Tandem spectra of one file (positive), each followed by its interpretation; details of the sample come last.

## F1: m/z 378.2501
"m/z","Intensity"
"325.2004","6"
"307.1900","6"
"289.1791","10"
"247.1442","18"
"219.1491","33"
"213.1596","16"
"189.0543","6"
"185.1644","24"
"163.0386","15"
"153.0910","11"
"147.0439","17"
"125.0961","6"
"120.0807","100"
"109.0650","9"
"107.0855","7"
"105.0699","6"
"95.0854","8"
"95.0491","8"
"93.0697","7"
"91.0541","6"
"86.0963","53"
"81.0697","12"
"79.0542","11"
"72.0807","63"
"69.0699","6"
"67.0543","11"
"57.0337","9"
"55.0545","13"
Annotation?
Small ions: 125.0961 C8H13O+, 120.0807 C8H10N+, 109.0650 C7H9O+, 107.0855 C8H11+, 105.0699 C8H9+, 95.0854 C7H11+, 95.0491 C6H7O+, 93.0697 C7H9+, 91.0541 C7H7+, 86.0963 C5H12N+, 81.0697 C6H9+, 79.0542 C6H7+, 72.0807 C4H10N+, 69.0699 C5H9+, 67.0543 C5H7+, 57.0337 C3H5O+, 55.0545 C4H7+. Often a marker: 120.0807 (phenylalanine immonium), 86.0963 (leucine or isoleucine immonium); isomers are possible. No confident formula. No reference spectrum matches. RT = 267 s

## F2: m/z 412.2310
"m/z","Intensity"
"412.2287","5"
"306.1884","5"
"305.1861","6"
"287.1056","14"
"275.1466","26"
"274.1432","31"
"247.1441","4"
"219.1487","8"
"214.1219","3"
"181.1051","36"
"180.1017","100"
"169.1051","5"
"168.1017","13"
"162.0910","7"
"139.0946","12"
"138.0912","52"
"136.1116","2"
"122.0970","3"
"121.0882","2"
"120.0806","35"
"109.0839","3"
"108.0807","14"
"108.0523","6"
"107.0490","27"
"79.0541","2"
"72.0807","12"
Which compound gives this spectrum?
Likely formula C24H30N2O4 ([M+H]+, ion C24H31N2O4+). What was isolated is the M+1 isotope of that ion. Confidence 0.81. RT = 268 s

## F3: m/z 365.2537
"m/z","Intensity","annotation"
"311.2201","24",""
"293.2111","100","C18H29O3+ loss of H8O4"
"275.2004","68","C18H27O2+ loss of H10O5"
"219.1742","18","C15H23O+"
"147.1166","23","C11H15+"
"145.1012","23","C11H13+"
"133.1007","29","C10H13+"
"131.0857","26","C10H11+"
"127.0754","21","C7H11O2+"
"123.0806","40","C8H11O+"
"121.1009","24","C9H13+"
"119.0855","33","C9H11+"
"109.0649","61","C7H9O+"
"107.0856","41","C8H11+"
"105.0698","37","C8H9+"
"99.0804","40","C6H11O+"
"97.0646","28","C6H9O+"
"95.0853","39","C7H11+"
"93.0697","44","C7H9+"
"91.0541","38","C7H7+"
"85.0647","20","C5H9O+"
"81.0698","55","C6H9+"
"79.0541","35","C6H7+"
"71.0491","38","C4H7O+"
"69.0701","31","C5H9+"
"67.0544","43","C5H7+"
"57.0337","31","C3H5O+"
"55.0544","27","C4H7+"
Identity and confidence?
Likely formula C18H36O7 ([M+H]+, ion C18H37O7+). Confidence 0.74. RT = 267 s

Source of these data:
Sample origin: Mus musculus
MS platform: Q Exactive
Study: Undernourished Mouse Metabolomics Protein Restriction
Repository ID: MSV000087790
